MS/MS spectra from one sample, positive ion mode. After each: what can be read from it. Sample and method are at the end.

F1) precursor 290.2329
Top (> 60 %): 227.1643 [C13H23O3+ loss of C2H9NO] 127.1119 [C8H15O+]
High (25–60 %): 231.0654 209.1540 [C13H21O2+ loss of C2H11NO2] 169.0859 135.0808 [C9H11O+] 123.0808 [C8H11O+] 109.1014 [C8H13+]
Mid (5–25 %): 275.1395 255.1229 246.1129 228.1682 195.1023 191.1434 [C13H19O+ loss of C2H13NO3] 151.1120 [C10H15O+] 127.0755 [C7H11O2+] 109.0650 [C7H9O+] 107.0856 [C8H11+] 95.0856 [C7H11+] 93.0700 [C7H9+] 85.0649 [C5H9O+] 81.0701 [C6H9+]
Call: Tentative composition C15H32NO4+. Retention time: 170 s.

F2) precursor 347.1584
Top (> 60 %): 347.1581 [precursor]
Mid (5–25 %): 222.0742 [C9H13NNaO4+] 204.0636 [C9H11NNaO3+]
Low (≤ 5 %): 330.1306 [C16H21NNaO5+ loss of NH3] 329.1487 [C16H22N2NaO4+ loss of H2O] 209.1174 [C12H17O3+] 205.0664 205.0475 [C9H10NaO4+] 180.1022 [C10H14NO2+] 169.0861 [C9H13O3+] 148.0735 [C7H11NNaO+] 147.0443 [C9H7O2+] 143.1068 [C8H15O2+] 137.0601 [C8H9O2+] 121.0649 [C8H9O+] 109.0648 [C7H9O+] 107.0492 [C7H7O+] 99.0441 [C5H7O2+] 97.0649 [C6H9O+] 95.0493 [C6H7O+] 91.8917 84.0809 [C5H10N+]
Call: Tentative composition C16H24N2NaO5+. Another ion of the same compound would help confirm this. Retention time: 165 s.

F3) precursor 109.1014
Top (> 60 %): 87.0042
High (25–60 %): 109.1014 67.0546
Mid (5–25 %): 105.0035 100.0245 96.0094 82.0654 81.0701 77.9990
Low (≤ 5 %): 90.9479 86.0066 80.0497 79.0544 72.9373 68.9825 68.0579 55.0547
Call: The ion is C8H13+. A better scan would help confirm this. Much of the strong signal is not assigned to this ion. Retention time: 173 s.

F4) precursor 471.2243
Top (> 60 %): 471.2238 [precursor] 297.1122 [C18H17O4+] 255.1017 [C16H15O3+] 157.1086 [C6H13N4O+] 98.0602 [C5H8NO+]
High (25–60 %): 115.0867 [C5H11N2O+] 70.0655 [C4H8N+]
Mid (5–25 %): 315.1230 [C18H19O5+] 298.1160 256.1054 223.0760 [C15H11O2+] 158.1116 131.1293 [C5H15N4+] 123.0443 [C7H7O2+] 116.0707 [C5H10NO2+] 114.1028 [C5H12N3+] 112.0872 [C5H10N3+] 97.0762 [C5H9N2+] 86.0965 [C5H12N+] 84.0810 [C5H10N+] 72.0811 [C4H10N+] 55.0548 [C4H7+]
Call: Tentative composition C24H31N4O6+. A better scan would help confirm this. Retention time: 171 s.

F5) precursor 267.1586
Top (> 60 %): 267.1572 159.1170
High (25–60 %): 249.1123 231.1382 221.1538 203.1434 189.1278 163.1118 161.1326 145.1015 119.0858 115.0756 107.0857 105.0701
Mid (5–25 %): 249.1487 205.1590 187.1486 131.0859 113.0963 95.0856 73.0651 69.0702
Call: Neutral losses: H2O to 249.1487, 2 H2O to 231.1382, CH2O2 to 221.1538, CH2O2 + H2O to 203.1434. Small ions: 163.1118 C11H15O+, 161.1326 C12H17+, 159.1170 C12H15+, 145.1015 C11H13+, 131.0859 C10H11+, 119.0858 C9H11+, 115.0756 C6H11O2+, 113.0963 C7H13O+, 107.0857 C8H11+, 105.0701 C8H9+, 95.0856 C7H11+, 73.0651 C4H9O+, 69.0702 C5H9+. Retention time: 169 s.

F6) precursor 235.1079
Top (> 60 %): 235.1079 [precursor] 217.0975 [C12H13N2O2+ loss of H2O]
High (25–60 %): 191.0818 [C10H11N2O2+ loss of C2H4O]
Mid (5–25 %): 218.1542 218.1012 192.0854 189.1027 [C11H13N2O+ loss of CH2O2] 147.0919 [C9H11N2+ loss of C3H4O3]
Low (≤ 5 %): 218.1110 207.1134 193.9303 179.1069 177.0553 173.0811 161.1076 [C10H13N2+ loss of C2H2O3] 155.0704 [C8H11O3+ loss of C4H4N2] 150.1276 113.0962 113.0599 [C6H9O2+] 111.0441 97.0650 90.9767
Call: Tentatively 4-(2-hydroxyethyl)-6,7-dimethyl-1H-quinoxaline-2,3-dione, Cc1cc2[nH]c(=O)c(=O)n(CCO)c2cc1C (C12H14N2O3, [M+H]+). Retention time: 167 s.
Structure candidates for C12H14N2O3 [M+H]+, most likely first: 4-(2-hydroxyethyl)-6,7-dimethyl-1H-quinoxaline-2,3-dione, Cc1cc2[nH]c(=O)c(=O)n(CCO)c2cc1C, p=54%; something else, p=46%

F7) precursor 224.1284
Top (> 60 %): 224.1284 [precursor] 141.9589 113.9639
High (25–60 %): 166.0865 [C9H12NO2+ loss of C3H6O] 165.0549 [C9H9O3+ loss of C3H9N] 159.9694 93.0700 [C7H9+]
Mid (5–25 %): 207.1384 167.1067 [C10H15O2+ loss of C2H3NO] 162.0913 [C10H12NO+ loss of C2H6O2] 155.9751 149.0963 [C10H13O+ loss of C2H5NO2] 147.1170 [C11H15+ loss of CH3NO3] 131.9744 125.0965 [C8H13O+ loss of C4H5NO2] 123.0807 [C8H11O+] 121.1013 [C9H13+] 121.0650 [C8H9O+] 99.0442 [C5H7O2+] 79.0544 [C6H7+] 60.0813 [C3H10N+] 58.0657 [C3H8N+]
Call: The ion is C12H18NO3+. Retention time: 167 s.

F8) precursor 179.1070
Top (> 60 %): 119.0858 [C9H11+ loss of C2H4O2] 111.9685
High (25–60 %): 179.1070 [precursor] 139.9635 133.1015 [C10H13+ loss of CH2O2] 129.9793 91.0543 [C7H7+ loss of C4H8O2]
Mid (5–25 %): 161.0963 [C11H13O+ loss of H2O] 157.9738 137.0965 [C9H13O+ loss of C2H2O] 127.0393 123.0808 [C8H11O+ loss of C3H4O] 121.1013 [C9H13+ loss of C2H2O2] 121.0650 [C8H9O+ loss of C3H6O] 120.0892 119.0492 [C8H7O+ loss of C3H8O] 107.0704 105.0700 [C8H9+ loss of C3H6O2] 89.0598 85.0286 [C4H5O2+ loss of C7H10] 73.0287 [C3H5O2+] 70.9422
Call: Ion C11H15O2+, likely [M+H]+ of C11H14O2; structure open. Retention time: 161 s.

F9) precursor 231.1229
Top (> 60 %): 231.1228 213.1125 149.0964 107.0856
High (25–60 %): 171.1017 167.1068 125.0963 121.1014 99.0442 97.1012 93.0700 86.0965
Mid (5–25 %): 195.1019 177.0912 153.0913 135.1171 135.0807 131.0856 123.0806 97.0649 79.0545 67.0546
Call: Neutral losses: H2O to 213.1125, 3 H2O to 177.0912, C2H4O2 to 171.1017, CH2O2 + H2O to 167.1068. Small ions: 171.1017 C9H15O3+, 153.0913 C9H13O2+, 125.0963 C8H13O+, 123.0806 C8H11O+, 121.1014 C9H13+, 107.0856 C8H11+, 99.0442 C5H7O2+, 97.1012 C7H13+, 97.0649 C6H9O+, 93.0700 C7H9+, 86.0965 C5H12N+, 79.0545 C6H7+, 67.0546 C5H7+. Commonly read as 86.0965 (leucine or isoleucine immonium), though other structures fit. Retention time: 165 s.

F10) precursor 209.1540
Top (> 60 %): 151.1119 [C10H15O+ loss of C3H6O] 149.0963 [C10H13O+ loss of C3H8O] 149.0599 133.1014 [C10H13+ loss of C3H8O2] 131.0858 [C10H11+ loss of C3H10O2] 123.0806 [C8H11O+ loss of C5H10O] 99.0441 [C5H7O2+]
High (25–60 %): 209.1543 [precursor] 193.1228 [C12H17O2+ loss of CH4] 191.1070 163.1118 [C11H15O+ loss of C2H6O] 145.1013 [C11H13+ loss of C2H8O2] 127.0754 [C7H11O2+ loss of C6H10] 125.0962 [C8H13O+ loss of C5H8O] 121.1013 [C9H13+ loss of C4H8O2] 107.0857 [C8H11+] 99.0806 [C6H11O+] 95.0856 [C7H11+] 93.0700 [C7H9+] 85.0649 [C5H9O+] 81.0701 [C6H9+] 71.0495 [C4H7O+]
Call: Ion C13H21O2+, likely [M+H]+ of C13H20O2; structure open. Retention time: 164 s.
Structure candidates for C13H20O2 [M+H]+, most likely first: CC(=O)C=CC12OC1(C)CCCC2(C)C, p=21%; 3,5,5-trimethyl-4-(3-oxobutyl)cyclohex-2-en-1-one, CC(=O)CCC1C(C)=CC(=O)CC1(C)C, p=9%; something else, p=70%

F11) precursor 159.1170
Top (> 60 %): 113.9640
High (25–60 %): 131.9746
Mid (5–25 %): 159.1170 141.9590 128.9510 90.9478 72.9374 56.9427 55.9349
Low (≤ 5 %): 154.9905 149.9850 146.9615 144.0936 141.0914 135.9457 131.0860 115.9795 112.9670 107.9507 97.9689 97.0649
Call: The ion is C12H15+. May be an in-source fragment. Much of the strong signal is not assigned to this ion. Retention time: 170 s.

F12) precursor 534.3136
Top (> 60 %): 103.0391 [C4H7O3+] 89.0598 [C4H9O2+]
High (25–60 %): 133.0862 [C6H13O3+] 87.0442 [C4H7O2+]
Mid (5–25 %): 430.9864 389.9559 235.1172 [C10H19O6+] 182.0932 177.1122 [C8H17O4+] 167.0704 [C9H11O3+] 156.0770 155.9440 147.0655 [C6H11O4+] 131.0707 [C6H11O3+] 120.0809 116.0709 110.0715 104.0425 91.8913 86.0966 84.0810 70.0655
Call: Tentative composition C22H48NO13+. Retention time: 164 s.

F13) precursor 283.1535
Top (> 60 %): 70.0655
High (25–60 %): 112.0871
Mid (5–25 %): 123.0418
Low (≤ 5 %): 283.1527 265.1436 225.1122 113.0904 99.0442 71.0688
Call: Small ions: 112.0871 C5H10N3+, 70.0655 C4H8N+. Commonly read as 70.0655 (proline immonium), though other structures fit. Retention time: 167 s.

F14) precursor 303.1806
Top (> 60 %): 203.1434 [C14H19O+] 115.0756 [C6H11O2+]
High (25–60 %): 159.1170 [C12H15+] 137.0601 [C8H9O2+] 127.0756 [C7H11O2+] 119.0858 [C9H11+]
Mid (5–25 %): 267.1593 [C15H23O4+ loss of 2 H2O] 249.1488 [C15H21O3+ loss of 3 H2O] 231.1383 [C15H19O2+ loss of H8O4] 221.1536 [C14H21O2+ loss of CH6O4] 204.1468 188.0922 180.1024 163.1120 [C11H15O+] 121.0650 [C8H9O+] 99.0443 [C5H7O2+] 97.0650 [C6H9O+] 93.0700 [C7H9+] 90.9767 83.0494 [C5H7O+] 73.0651 [C4H9O+] 69.0702 [C5H9+]
Call: Ion C15H27O6+, likely [M+H]+ of C15H26O6; structure open. Retention time: 171 s.

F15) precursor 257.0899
Top (> 60 %): 257.0898 [precursor]
High (25–60 %): 116.0708 [C5H10NO2+]
Mid (5–25 %): 240.1596 109.1013 [C8H13+] 95.0856 [C7H11+] 70.0655 [C4H8N+]
Low (≤ 5 %): 241.1068 221.1540 221.1175 212.1285 161.0963 [C11H13O+ loss of CHN2NaO2] 133.1014 [C10H13+] 123.0808 [C8H11O+] 121.1018 [C9H13+] 111.0805 [C7H11O+] 107.0858 [C8H11+] 97.1013 97.0648 [C6H9O+] 95.0491 [C6H7O+] 93.0700 [C7H9+] 86.0965 81.0702 [C6H9+]
Call: Ion C12H14N2NaO3+, likely [M+Na]+ of C12H14N2O3; structure open. A better scan would help confirm this. Retention time: 168 s.

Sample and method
Organism or sample type: Homo sapiens
Mass spectrometer: Q Exactive
Study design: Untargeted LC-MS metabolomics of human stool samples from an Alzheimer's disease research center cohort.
Material: stool
Title: U19 Stanford ADRC Samples
Keywords: metabolomics, stool samples
